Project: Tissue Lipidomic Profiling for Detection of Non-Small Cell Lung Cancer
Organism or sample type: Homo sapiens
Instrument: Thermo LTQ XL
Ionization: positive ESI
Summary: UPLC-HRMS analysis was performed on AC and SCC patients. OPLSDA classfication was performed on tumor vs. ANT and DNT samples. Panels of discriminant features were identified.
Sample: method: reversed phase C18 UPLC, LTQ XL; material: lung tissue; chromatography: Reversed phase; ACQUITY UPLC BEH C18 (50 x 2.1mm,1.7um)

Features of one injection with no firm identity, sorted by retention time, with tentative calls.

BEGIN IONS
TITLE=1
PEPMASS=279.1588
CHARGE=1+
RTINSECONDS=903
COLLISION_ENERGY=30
149.0232 100 C8H5O3+ loss of C8H18O
57.0708 9 C4H9+
150.0265 4
END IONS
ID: Ion C16H23O4+, likely [M+H]+ of C16H22O4; structure open. Likely class: Benzene and substituted derivatives. Confidence 1.00.
Possible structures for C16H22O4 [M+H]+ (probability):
  Dibutyl phthalate, CCCCOC(=O)c1ccccc1C(=O)OCCCC 30%
  Diisobutyl phthalate, CC(C)COC(=O)c1ccccc1C(=O)OCC(C)C 11%
  other 59%

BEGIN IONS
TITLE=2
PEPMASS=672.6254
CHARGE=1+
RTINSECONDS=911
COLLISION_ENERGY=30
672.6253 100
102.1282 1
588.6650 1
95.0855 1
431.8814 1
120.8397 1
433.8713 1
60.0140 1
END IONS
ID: The ion is C42H83NNaO3+. Another ion of the same compound would help confirm this.

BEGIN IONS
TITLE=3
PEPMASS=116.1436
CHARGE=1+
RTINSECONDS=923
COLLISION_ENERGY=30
116.1435 100 C7H18N+ (precursor)
74.0971 57 C4H12N+ loss of C3H6
60.0816 2
72.0815 1
75.1003 1
END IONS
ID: Ion C7H18N+, likely [M+H]+ of C7H17N; structure open. Likely class: Organonitrogen compounds. Confidence 0.89.
Possible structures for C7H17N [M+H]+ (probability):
  Butylisopropylamine, CCCCNC(C)C 9%
  methanidyl(dipropyl)azanium, [CH2-][NH+](CCC)CCC 3%
  other 88%

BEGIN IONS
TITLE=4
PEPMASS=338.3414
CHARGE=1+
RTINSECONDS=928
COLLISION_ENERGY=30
83.0861 100 C6H11+
97.1016 97 C7H13+
69.0706 90 C5H9+
95.0860 72 C7H11+
57.0708 67 C4H9+
81.0704 55 C6H9+
111.1169 54 C8H15+
71.0863 53 C5H11+
121.1014 47 C9H13+
109.1014 45 C8H13+
135.1168 44 C10H15+
114.0916 41 C6H12NO+
149.1327 38 C11H17+ loss of C11H27NO
338.3415 36 C22H44NO+ (precursor)
303.3042 34 C22H39+ loss of H2O + NH3
85.1017 32 C6H13+
67.0550 25 C5H7+
128.1071 25 C7H14NO+
100.0760 25 C5H10NO+
125.0962 24 C8H13O+
97.0651 24 C6H9O+
111.0805 23 C7H11O+
END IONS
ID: Ion C22H44NO+, likely [M+H]+ of C22H43NO; structure open. Likely class: Fatty Acyls. Confidence 0.95.

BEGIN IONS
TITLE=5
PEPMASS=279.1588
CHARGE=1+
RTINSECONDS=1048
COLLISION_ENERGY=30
149.0232 100 C8H5O3+ loss of C8H18O
57.0707 10 C4H9+
150.0265 4
167.0338 2
END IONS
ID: Ion C16H23O4+, likely [M+H]+ of C16H22O4; structure open. Likely class: Benzene and substituted derivatives. Confidence 1.00.
Possible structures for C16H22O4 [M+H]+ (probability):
  Dibutyl phthalate, CCCCOC(=O)c1ccccc1C(=O)OCCCC 30%
  Diisobutyl phthalate, CC(C)COC(=O)c1ccccc1C(=O)OCC(C)C 11%
  other 59%

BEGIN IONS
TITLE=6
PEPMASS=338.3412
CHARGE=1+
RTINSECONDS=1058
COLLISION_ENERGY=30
83.0861 100 C6H11+
97.1016 95 C7H13+
69.0706 69 C5H9+
57.0707 64 C4H9+
95.0860 59 C7H11+
81.0705 53 C6H9+
111.1171 48 C8H15+
135.1168 45 C10H15+
121.1012 42 C9H13+
71.0863 41 C5H11+
109.1015 40 C8H13+
338.3413 37 C22H44NO+ (precursor)
149.1321 37 C11H17+ loss of C11H27NO
114.0917 35 C6H12NO+
321.3151 30 C22H41O+ loss of NH3
100.0760 29 C5H10NO+
303.3042 29 C22H39+ loss of H2O + NH3
111.0805 27 C7H11O+
123.1170 25 C9H15+
85.1017 25 C6H13+
55.0550 24 C4H7+
163.1482 22 C12H19+ loss of C10H25NO
END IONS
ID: Ion C22H44NO+, likely [M+H]+ of C22H43NO; structure open. Likely class: Fatty Acyls. Confidence 0.95.

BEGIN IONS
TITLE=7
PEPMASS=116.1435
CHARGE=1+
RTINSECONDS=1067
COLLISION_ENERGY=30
116.1435 100 C7H18N+ (precursor)
74.0971 58 C4H12N+ loss of C3H6
60.0816 2
72.0816 2
75.1003 1
57.0707 1
END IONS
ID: Ion C7H18N+, likely [M+H]+ of C7H17N; structure open. Likely class: Organonitrogen compounds. Confidence 0.89.
Possible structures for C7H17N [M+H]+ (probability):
  Butylisopropylamine, CCCCNC(C)C 9%
  methanidyl(dipropyl)azanium, [CH2-][NH+](CCC)CCC 3%
  other 88%
